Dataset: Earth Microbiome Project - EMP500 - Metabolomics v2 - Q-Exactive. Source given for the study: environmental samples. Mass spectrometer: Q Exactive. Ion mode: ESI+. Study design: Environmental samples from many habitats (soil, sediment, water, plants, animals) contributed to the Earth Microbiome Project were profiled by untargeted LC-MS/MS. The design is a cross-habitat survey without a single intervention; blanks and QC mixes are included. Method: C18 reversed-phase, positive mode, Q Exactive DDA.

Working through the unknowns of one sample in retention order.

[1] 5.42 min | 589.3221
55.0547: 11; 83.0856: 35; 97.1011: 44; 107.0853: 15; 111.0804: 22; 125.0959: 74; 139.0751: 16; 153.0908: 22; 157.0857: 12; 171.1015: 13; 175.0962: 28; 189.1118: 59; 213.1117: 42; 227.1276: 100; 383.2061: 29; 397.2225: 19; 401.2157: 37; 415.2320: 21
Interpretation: Best ion formula, uncertain: C29H49O12+.
Peaks: 415.2320 C21H35O8+; 401.2157 C20H33O8+; 397.2225 C21H33O7+; 383.2061 C20H31O7+; 227.1276 C12H19O4+; 213.1117 C11H17O4+; 189.1118 C9H17O4+; 175.0962 C8H15O4+; 171.1015 C9H15O3+; 157.0857 C8H13O3+; 153.0908 C9H13O2+; 139.0751 C8H11O2+; 125.0959 C8H13O+; 111.0804 C7H11O+; 107.0853 C8H11+; 97.1011 C7H13+; 83.0856 C6H11+; 55.0547 C4H7+

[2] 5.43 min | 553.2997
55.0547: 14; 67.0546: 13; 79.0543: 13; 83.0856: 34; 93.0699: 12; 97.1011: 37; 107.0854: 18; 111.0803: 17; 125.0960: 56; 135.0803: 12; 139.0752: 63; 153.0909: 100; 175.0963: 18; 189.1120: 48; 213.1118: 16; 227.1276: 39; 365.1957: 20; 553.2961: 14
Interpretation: Best ion formula, uncertain: C29H45O10+. Another ion of the same compound would help confirm this.
Peaks: 553.2961 precursor; 365.1957 C20H29O6+; 227.1276 C12H19O4+; 213.1118 C11H17O4+; 189.1120 C9H17O4+; 175.0963 C8H15O4+; 153.0909 C9H13O2+; 139.0752 C8H11O2+; 135.0803 C9H11O+; 125.0960 C8H13O+; 111.0803 C7H11O+; 107.0854 C8H11+; 97.1011 C7H13+; 93.0699 C7H9+; 83.0856 C6H11+; 79.0543 C6H7+; 67.0546 C5H7+; 55.0547 C4H7+

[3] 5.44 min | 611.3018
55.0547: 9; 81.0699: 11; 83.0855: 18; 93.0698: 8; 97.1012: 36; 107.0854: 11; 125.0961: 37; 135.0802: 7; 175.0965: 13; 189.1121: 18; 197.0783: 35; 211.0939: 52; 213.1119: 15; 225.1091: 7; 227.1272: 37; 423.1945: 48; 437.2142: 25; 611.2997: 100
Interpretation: Small ions: 135.0802 C9H11O+, 125.0961 C8H13O+, 107.0854 C8H11+, 97.1012 C7H13+, 93.0698 C7H9+, 83.0855 C6H11+, 81.0699 C6H9+, 55.0547 C4H7+.

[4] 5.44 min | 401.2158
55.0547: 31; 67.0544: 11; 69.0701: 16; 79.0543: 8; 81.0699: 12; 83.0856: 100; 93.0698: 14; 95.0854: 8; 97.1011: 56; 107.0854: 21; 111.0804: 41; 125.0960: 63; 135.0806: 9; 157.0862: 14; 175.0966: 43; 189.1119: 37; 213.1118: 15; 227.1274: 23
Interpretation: Formula candidates: C20H33O8+, score 0.83. If right, neutral C20H32O8, [M+H]+. Assuming C20H33O8+: main product ions: 227.1274 C12H19O4+, 213.1118 C11H17O4+, 189.1119 C9H17O4+, 175.0966 C8H15O4+, 157.0862 C8H13O3+, 135.0806 C9H11O+, 125.0960 C8H13O+, 111.0804 C7H11O+, 107.0854 C8H11+, 97.1011 C7H13+, 95.0854 C7H11+, 93.0698 C7H9+, 83.0856 C6H11+, 81.0699 C6H9+, 79.0543 C6H7+, 69.0701 C5H9+, 67.0544 C5H7+, 55.0547 C4H7+.

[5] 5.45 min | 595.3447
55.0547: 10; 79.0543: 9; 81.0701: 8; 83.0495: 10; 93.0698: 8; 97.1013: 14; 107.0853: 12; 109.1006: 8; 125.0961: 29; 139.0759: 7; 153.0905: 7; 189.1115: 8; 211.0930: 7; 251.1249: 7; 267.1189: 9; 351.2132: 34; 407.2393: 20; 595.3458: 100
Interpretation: C30H52NaO10+; most likely C30H52O10 as [M+Na]+. No structure assigned. This scan alone may not settle the call.
Peaks: 595.3458 precursor; 407.2393 C21H36NaO6+; 351.2132 C18H32NaO5+; 251.1249 C12H20NaO4+; 211.0930 C9H16NaO4+; 189.1115 C9H17O4+; 153.0905 C9H13O2+; 139.0759 C8H11O2+; 125.0961 C8H13O+; 109.1006 C8H13+; 107.0853 C8H11+; 97.1013 C7H13+; 93.0698 C7H9+; 83.0495 C5H7O+; 81.0701 C6H9+; 79.0543 C6H7+; 55.0547 C4H7+

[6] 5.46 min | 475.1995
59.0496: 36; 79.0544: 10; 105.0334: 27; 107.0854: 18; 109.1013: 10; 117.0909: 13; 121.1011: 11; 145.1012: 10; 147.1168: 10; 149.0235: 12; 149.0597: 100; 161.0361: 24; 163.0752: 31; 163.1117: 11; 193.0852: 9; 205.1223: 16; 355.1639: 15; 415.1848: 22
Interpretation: Small ions: 163.1117 C11H15O+, 147.1168 C11H15+, 145.1012 C11H13+, 121.1011 C9H13+, 117.0909 C6H13O2+, 109.1013 C8H13+, 107.0854 C8H11+, 79.0544 C6H7+, 59.0496 C3H7O+.

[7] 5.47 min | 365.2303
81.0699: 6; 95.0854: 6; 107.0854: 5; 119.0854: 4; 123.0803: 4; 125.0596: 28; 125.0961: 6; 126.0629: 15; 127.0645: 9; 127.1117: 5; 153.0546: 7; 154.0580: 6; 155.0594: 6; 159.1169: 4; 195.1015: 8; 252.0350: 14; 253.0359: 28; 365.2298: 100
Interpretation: Best ion formula, uncertain: C19H34NaO5+. Another ion of the same compound would help confirm this.
Peaks: 365.2298 precursor; 195.1015 C11H15O3+; 159.1169 C12H15+; 153.0546 C8H9O3+; 127.1117 C8H15O+; 125.0961 C8H13O+; 125.0596 C7H9O2+; 123.0803 C8H11O+; 119.0854 C9H11+; 107.0854 C8H11+; 95.0854 C7H11+; 81.0699 C6H9+

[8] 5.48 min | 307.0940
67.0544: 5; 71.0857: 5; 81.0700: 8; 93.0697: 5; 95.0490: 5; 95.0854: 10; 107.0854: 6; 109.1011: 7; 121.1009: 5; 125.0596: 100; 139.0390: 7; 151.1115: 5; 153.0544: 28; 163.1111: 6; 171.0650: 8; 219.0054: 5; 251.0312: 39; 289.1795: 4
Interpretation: C17H16NaO4+; most likely C17H16O4 as [M+Na]+. No structure assigned. This scan alone may not settle the call.
Peaks: 251.0312 C13H8NaO4+ (C4H8 lost); 171.0650 C8H11O4+; 153.0544 C8H9O3+; 139.0390 C7H7O3+; 125.0596 C7H9O2+; 121.1009 C9H13+; 107.0854 C8H11+; 95.0854 C7H11+; 95.0490 C6H7O+; 93.0697 C7H9+; 81.0700 C6H9+; 71.0857 C5H11+; 67.0544 C5H7+

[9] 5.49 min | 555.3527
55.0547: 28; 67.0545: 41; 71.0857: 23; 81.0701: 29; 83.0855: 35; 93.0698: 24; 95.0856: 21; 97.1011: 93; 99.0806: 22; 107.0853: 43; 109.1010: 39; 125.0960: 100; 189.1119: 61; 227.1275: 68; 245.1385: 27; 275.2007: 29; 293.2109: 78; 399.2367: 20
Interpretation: Best ion formula, uncertain: C30H51O9+.
Peaks: 399.2367 C21H35O7+; 293.2109 C18H29O3+; 275.2007 C18H27O2+; 245.1385 C12H21O5+; 227.1275 C12H19O4+; 189.1119 C9H17O4+; 125.0960 C8H13O+; 109.1010 C8H13+; 107.0853 C8H11+; 99.0806 C6H11O+; 97.1011 C7H13+; 95.0856 C7H11+; 93.0698 C7H9+; 83.0855 C6H11+; 81.0701 C6H9+; 71.0857 C5H11+; 67.0545 C5H7+; 55.0547 C4H7+

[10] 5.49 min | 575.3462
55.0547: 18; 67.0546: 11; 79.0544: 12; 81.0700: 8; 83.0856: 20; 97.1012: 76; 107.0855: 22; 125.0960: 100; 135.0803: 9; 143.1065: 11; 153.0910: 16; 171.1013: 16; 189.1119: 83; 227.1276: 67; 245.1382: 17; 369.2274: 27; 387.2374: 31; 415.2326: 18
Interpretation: Small ions: 171.1013 C9H15O3+, 153.0910 C9H13O2+, 143.1065 C8H15O2+, 135.0803 C9H11O+, 125.0960 C8H13O+, 107.0855 C8H11+, 97.1012 C7H13+, 83.0856 C6H11+, 81.0700 C6H9+, 79.0544 C6H7+, 67.0546 C5H7+, 55.0547 C4H7+.

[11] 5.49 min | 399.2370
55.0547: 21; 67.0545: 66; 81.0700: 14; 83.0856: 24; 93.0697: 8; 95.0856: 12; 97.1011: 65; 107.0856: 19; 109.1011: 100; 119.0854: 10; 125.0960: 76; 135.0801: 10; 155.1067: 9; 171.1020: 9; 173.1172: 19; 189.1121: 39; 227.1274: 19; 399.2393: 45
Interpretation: C21H35O7+; most likely C21H34O7 as [M+H]+. No structure assigned.
Peaks: 399.2393 precursor; 227.1274 C12H19O4+; 189.1121 C9H17O4+; 173.1172 C9H17O3+; 171.1020 C9H15O3+; 155.1067 C9H15O2+; 135.0801 C9H11O+; 125.0960 C8H13O+; 119.0854 C9H11+; 109.1011 C8H13+; 107.0856 C8H11+; 97.1011 C7H13+; 95.0856 C7H11+; 93.0697 C7H9+; 83.0856 C6H11+; 81.0700 C6H9+; 67.0545 C5H7+; 55.0547 C4H7+

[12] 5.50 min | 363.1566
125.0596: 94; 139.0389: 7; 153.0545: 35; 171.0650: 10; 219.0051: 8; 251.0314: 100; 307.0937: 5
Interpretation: C16H28O7P+; most likely C16H27O7P as [M+H]+. No structure assigned.
Peaks: 307.0937 C12H20O7P+ (C4H8 lost); 251.0314 C8H12O7P+; 219.0051 C7H8O6P+; 171.0650 C8H11O4+; 153.0545 C8H9O3+; 139.0389 C7H7O3+; 125.0596 C7H9O2+

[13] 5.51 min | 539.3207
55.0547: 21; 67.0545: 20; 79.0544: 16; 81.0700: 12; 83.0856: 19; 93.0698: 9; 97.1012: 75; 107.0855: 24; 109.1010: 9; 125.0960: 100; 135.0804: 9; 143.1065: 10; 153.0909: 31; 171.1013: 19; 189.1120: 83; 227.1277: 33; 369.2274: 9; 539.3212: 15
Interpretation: Best ion formula, uncertain: C29H47O9+. Another ion of the same compound would help confirm this.
Peaks: 539.3212 precursor; 369.2274 C20H33O6+; 227.1277 C12H19O4+; 189.1120 C9H17O4+; 171.1013 C9H15O3+; 153.0909 C9H13O2+; 143.1065 C8H15O2+; 135.0804 C9H11O+; 125.0960 C8H13O+; 109.1010 C8H13+; 107.0855 C8H11+; 97.1012 C7H13+; 93.0698 C7H9+; 83.0856 C6H11+; 81.0700 C6H9+; 79.0544 C6H7+; 67.0545 C5H7+; 55.0547 C4H7+

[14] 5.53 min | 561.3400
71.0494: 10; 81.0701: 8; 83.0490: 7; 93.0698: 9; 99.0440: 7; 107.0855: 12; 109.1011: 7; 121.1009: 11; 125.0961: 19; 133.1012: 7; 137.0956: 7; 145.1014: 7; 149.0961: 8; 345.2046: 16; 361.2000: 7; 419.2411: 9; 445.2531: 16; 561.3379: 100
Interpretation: C30H50NaO8+; most likely C30H50O8 as [M+Na]+. No structure assigned.
Peaks: 561.3379 precursor; 419.2411 C22H36NaO6+; 361.2000 C21H29O5+; 345.2046 C19H30NaO4+; 149.0961 C10H13O+; 145.1014 C11H13+; 137.0956 C9H13O+; 133.1012 C10H13+; 125.0961 C8H13O+; 121.1009 C9H13+; 109.1011 C8H13+; 107.0855 C8H11+; 99.0440 C5H7O2+; 93.0698 C7H9+; 83.0490 C5H7O+; 81.0701 C6H9+; 71.0494 C4H7O+

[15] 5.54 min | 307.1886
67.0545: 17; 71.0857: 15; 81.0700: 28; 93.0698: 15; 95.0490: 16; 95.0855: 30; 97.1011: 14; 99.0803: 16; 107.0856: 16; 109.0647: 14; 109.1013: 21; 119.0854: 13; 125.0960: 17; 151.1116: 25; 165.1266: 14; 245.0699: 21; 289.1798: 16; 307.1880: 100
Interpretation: Small ions: 151.1116 C10H15O+, 125.0960 C8H13O+, 119.0854 C9H11+, 109.1013 C8H13+, 109.0647 C7H9O+, 107.0856 C8H11+, 99.0803 C6H11O+, 97.1011 C7H13+, 95.0855 C7H11+, 95.0490 C6H7O+, 93.0698 C7H9+, 81.0700 C6H9+, 71.0857 C5H11+, 67.0545 C5H7+.

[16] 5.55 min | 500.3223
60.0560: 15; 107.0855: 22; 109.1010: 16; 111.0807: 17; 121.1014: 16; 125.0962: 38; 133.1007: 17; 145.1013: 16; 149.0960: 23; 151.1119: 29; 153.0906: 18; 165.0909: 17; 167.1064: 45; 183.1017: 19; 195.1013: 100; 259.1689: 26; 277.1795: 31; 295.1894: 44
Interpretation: C26H46NO8+; most likely C26H42O8 as [M+NH4]+. No structure assigned. This scan alone may not settle the call.
Peaks: 295.1894 C17H27O4+; 277.1795 C17H25O3+; 259.1689 C17H23O2+; 195.1013 C11H15O3+; 183.1017 C10H15O3+; 167.1064 C10H15O2+; 165.0909 C10H13O2+; 153.0906 C9H13O2+; 151.1119 C10H15O+; 149.0960 C10H13O+; 145.1013 C11H13+; 133.1007 C10H13+; 125.0962 C8H13O+; 121.1014 C9H13+; 111.0807 C7H11O+; 109.1010 C8H13+; 107.0855 C8H11+

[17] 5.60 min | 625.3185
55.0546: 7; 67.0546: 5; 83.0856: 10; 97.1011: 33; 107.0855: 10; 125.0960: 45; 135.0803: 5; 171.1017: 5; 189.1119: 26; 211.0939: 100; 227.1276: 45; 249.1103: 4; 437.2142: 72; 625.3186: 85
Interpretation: Best ion formula, uncertain: C30H50NaO12+.
Peaks: 625.3186 precursor; 437.2142 C21H34NaO8+; 249.1103 C12H18NaO4+; 227.1276 C12H19O4+; 211.0939 C9H16NaO4+; 189.1119 C9H17O4+; 171.1017 C9H15O3+; 135.0803 C9H11O+; 125.0960 C8H13O+; 107.0855 C8H11+; 97.1011 C7H13+; 83.0856 C6H11+; 67.0546 C5H7+; 55.0546 C4H7+

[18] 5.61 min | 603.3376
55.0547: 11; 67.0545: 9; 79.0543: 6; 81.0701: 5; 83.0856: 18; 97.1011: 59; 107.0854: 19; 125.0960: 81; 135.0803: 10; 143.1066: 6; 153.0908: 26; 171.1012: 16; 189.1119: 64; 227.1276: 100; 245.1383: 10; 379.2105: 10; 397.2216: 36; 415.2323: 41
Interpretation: Best ion formula, uncertain: C30H51O12+.
Peaks: 415.2323 C21H35O8+; 397.2216 C21H33O7+; 379.2105 C21H31O6+; 245.1383 C12H21O5+; 227.1276 C12H19O4+; 189.1119 C9H17O4+; 171.1012 C9H15O3+; 153.0908 C9H13O2+; 143.1066 C8H15O2+; 135.0803 C9H11O+; 125.0960 C8H13O+; 107.0854 C8H11+; 97.1011 C7H13+; 83.0856 C6H11+; 81.0701 C6H9+; 79.0543 C6H7+; 67.0545 C5H7+; 55.0547 C4H7+

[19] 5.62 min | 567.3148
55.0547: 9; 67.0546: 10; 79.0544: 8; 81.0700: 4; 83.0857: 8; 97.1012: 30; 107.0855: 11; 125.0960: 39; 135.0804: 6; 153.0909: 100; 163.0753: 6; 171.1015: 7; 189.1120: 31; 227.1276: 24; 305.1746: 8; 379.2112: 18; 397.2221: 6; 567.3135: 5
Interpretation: Best ion formula, uncertain: C30H47O10+. Another ion of the same compound would help confirm this.
Peaks: 567.3135 precursor; 397.2221 C21H33O7+; 379.2112 C21H31O6+; 305.1746 C18H25O4+; 227.1276 C12H19O4+; 189.1120 C9H17O4+; 171.1015 C9H15O3+; 163.0753 C10H11O2+; 153.0909 C9H13O2+; 135.0804 C9H11O+; 125.0960 C8H13O+; 107.0855 C8H11+; 97.1012 C7H13+; 83.0857 C6H11+; 81.0700 C6H9+; 79.0544 C6H7+; 67.0546 C5H7+; 55.0547 C4H7+

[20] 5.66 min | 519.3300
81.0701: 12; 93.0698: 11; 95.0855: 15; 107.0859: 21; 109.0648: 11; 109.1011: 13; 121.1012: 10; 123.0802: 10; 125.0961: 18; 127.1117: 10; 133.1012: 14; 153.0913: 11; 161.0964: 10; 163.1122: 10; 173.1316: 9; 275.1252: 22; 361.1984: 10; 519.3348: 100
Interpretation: Formula candidates: C28H48NaO7+, score 0.10. Small ions: 153.0913 C9H13O2+, 133.1012 C10H13+, 127.1117 C8H15O+, 125.0961 C8H13O+, 123.0802 C8H11O+, 121.1012 C9H13+, 109.1011 C8H13+, 109.0648 C7H9O+, 107.0859 C8H11+, 95.0855 C7H11+, 93.0698 C7H9+, 81.0701 C6H9+.

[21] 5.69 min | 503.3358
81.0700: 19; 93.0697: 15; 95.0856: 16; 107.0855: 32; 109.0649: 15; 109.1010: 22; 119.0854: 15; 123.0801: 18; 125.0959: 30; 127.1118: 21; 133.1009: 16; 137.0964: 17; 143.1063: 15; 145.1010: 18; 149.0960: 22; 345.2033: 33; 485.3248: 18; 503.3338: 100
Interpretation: Ion formula C30H47O6+; adduct and structure open. Another ion of the same compound would help confirm this.
Peaks: 503.3338 precursor; 485.3248 C30H45O5+ (H2O lost); 149.0960 C10H13O+; 145.1010 C11H13+; 143.1063 C8H15O2+; 137.0964 C9H13O+; 133.1009 C10H13+; 127.1118 C8H15O+; 125.0959 C8H13O+; 123.0801 C8H11O+; 119.0854 C9H11+; 109.1010 C8H13+; 109.0649 C7H9O+; 107.0855 C8H11+; 95.0856 C7H11+; 93.0697 C7H9+; 81.0700 C6H9+

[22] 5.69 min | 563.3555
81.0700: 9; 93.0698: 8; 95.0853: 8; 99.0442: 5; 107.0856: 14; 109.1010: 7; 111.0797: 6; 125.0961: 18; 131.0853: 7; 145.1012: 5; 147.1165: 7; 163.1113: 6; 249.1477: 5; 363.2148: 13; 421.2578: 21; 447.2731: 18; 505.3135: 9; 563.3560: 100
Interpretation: C30H52NaO8+; most likely C30H52O8 as [M+Na]+. No structure assigned. This scan alone may not settle the call.
Peaks: 563.3560 precursor; 505.3135 C27H46NaO7+ (C3H6O lost); 421.2578 C24H37O6+; 363.2148 C19H32NaO5+; 249.1477 C15H21O3+; 163.1113 C11H15O+; 147.1165 C11H15+; 145.1012 C11H13+; 131.0853 C10H11+; 125.0961 C8H13O+; 111.0797 C7H11O+; 109.1010 C8H13+; 107.0856 C8H11+; 99.0442 C5H7O2+; 95.0853 C7H11+; 93.0698 C7H9+; 81.0700 C6H9+

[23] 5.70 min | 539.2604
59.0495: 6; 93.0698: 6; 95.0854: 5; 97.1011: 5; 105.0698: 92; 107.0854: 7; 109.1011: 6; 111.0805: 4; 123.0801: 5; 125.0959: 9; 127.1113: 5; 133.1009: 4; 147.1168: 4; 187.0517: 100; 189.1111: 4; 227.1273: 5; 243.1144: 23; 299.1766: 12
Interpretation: Formula candidates: C24H44O11P+, score 0.22. Small ions: 125.0959 C8H13O+, 109.1011 C8H13+, 107.0854 C8H11+, 105.0698 C8H9+, 97.1011 C7H13+, 95.0854 C7H11+, 93.0698 C7H9+, 59.0495 C3H7O+.

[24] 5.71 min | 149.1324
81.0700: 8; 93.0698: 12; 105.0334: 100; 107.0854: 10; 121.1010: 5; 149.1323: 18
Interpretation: Ion formula C11H17+; adduct and structure open.

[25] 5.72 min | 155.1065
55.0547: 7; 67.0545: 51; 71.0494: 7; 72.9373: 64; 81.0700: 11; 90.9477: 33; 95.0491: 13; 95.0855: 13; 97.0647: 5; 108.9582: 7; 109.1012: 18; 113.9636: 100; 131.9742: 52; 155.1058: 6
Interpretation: C9H15O2+; most likely C9H14O2 as [M+H]+. No structure assigned. Some main peaks are unassigned, so the spectrum may be mixed.
